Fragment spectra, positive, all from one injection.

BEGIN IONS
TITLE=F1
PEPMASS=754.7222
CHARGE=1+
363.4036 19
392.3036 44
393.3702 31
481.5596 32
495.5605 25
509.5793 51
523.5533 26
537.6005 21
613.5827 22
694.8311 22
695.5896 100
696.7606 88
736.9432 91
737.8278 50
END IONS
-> Tentative composition C47H96NO5+. This scan alone may not settle the call. Retention time: 71.1 min.

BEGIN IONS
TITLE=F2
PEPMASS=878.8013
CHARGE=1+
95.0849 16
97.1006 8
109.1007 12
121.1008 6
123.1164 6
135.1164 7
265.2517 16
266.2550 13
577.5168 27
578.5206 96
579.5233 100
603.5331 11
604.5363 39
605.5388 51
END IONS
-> By mass alone: 135.1164 C10H15+, 123.1164 C9H15+, 121.1008 C9H13+, 109.1007 C8H13+, 97.1006 C7H13+, 95.0849 C7H11+. Retention time: 71.2 min.

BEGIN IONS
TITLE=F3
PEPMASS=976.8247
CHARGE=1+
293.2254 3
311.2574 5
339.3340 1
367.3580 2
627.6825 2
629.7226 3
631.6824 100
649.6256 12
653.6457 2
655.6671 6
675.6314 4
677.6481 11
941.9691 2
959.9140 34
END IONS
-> Tentative composition C63H110NO6+. This scan alone may not settle the call. Retention time: 71.1 min.

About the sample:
Species: Homo sapiens
MS platform: LTQ Orbitrap Velos
Preparation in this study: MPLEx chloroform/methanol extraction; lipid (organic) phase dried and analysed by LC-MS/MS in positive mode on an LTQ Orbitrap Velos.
Run details: method: lipidomics, positive mode; treatment: mock infection; material: Calu-3 2B4 cells; time: 7 hours
Dataset: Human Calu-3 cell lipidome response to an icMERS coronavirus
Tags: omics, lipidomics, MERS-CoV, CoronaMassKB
